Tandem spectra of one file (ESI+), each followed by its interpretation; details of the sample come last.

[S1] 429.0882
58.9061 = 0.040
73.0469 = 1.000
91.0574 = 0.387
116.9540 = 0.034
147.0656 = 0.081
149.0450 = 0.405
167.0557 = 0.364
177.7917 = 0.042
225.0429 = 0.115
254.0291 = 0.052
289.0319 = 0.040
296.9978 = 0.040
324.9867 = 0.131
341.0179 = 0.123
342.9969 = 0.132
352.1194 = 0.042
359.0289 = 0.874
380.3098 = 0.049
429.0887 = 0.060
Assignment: Likely siloxane background ion. Retention 741 s.

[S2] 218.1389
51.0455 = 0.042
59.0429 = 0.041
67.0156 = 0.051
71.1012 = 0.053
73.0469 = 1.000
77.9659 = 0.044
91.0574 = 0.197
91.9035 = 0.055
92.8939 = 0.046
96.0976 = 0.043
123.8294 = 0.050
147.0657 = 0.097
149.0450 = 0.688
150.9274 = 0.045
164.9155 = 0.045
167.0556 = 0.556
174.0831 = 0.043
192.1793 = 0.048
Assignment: Likely siloxane background ion. Retention 366 s.

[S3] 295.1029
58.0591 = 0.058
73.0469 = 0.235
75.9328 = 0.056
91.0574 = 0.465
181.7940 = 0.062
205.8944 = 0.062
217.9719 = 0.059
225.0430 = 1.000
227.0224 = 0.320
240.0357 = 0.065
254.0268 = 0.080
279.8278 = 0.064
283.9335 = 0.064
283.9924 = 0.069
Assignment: Likely siloxane background ion. Retention 790 s.

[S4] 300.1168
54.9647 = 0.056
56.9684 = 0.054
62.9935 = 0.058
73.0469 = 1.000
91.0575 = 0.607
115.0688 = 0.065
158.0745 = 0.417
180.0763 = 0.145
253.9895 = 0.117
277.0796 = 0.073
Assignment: Likely aluminium adduct ion: AlC8H23N3O5S+. Retention 435 s.

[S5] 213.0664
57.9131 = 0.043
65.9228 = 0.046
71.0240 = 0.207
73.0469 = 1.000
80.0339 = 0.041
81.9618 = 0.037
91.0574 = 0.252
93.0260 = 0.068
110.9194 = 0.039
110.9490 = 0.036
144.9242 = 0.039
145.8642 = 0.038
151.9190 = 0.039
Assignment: Likely siloxane background ion. Retention 358 s.

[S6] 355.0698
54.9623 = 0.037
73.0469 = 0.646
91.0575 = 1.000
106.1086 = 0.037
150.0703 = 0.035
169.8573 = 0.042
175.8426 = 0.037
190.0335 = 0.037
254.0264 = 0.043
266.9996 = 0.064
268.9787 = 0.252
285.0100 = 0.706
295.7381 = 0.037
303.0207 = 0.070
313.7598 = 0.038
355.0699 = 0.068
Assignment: Likely siloxane background ion. Retention 841 s.

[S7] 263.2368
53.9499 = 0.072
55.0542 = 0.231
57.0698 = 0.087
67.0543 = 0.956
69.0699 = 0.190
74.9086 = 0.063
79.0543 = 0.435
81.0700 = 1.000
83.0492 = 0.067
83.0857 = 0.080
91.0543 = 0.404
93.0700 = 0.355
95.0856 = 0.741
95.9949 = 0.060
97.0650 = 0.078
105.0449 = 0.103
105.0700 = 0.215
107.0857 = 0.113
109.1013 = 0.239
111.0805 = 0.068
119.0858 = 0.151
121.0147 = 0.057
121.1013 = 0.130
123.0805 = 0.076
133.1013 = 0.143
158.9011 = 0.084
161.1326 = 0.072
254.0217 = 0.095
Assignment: Ion formula C18H31O+; adduct and structure open. Retention 712 s.
Peaks: 55.0542 C4H7+; 57.0698 C4H9+; 67.0543 C5H7+ loss of C13H24O; 69.0699 C5H9+ loss of C13H22O; 79.0543 C6H7+ loss of C12H24O; 81.0700 C6H9+ loss of C12H22O; 83.0492 C5H7O+ loss of C13H24; 83.0857 C6H11+ loss of C12H20O; 91.0543 C7H7+ loss of C11H24O; 93.0700 C7H9+ loss of C11H22O; 95.0856 C7H11+ loss of C11H20O; 97.0650 C6H9O+ loss of C12H22; 105.0700 C8H9+ loss of C10H22O; 107.0857 C8H11+ loss of C10H20O; 109.1013 C8H13+ loss of C10H18O; 111.0805 C7H11O+ loss of C11H20; 119.0858 C9H11+ loss of C9H20O; 121.1013 C9H13+ loss of C9H18O; 123.0805 C8H11O+ loss of C10H20; 133.1013 C10H13+ loss of C8H18O; 161.1326 C12H17+ loss of C6H14O

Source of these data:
Species: Homo sapiens
Mass spectrometer: Q Exactive GC Orbitrap GC-MS/MS
Preparation in this study: Plasma extracted and derivatized for GC; analysed on Q Exactive GC Orbitrap with EI, PCI and NCI.
Sample metadata: material: pooled plasma (NIST SRM 1950)
Data set: HRGC-EI-MS HRGC-PCI-MS HRGC-NCI-MS oF NIST SRM 1950 Human Plasma
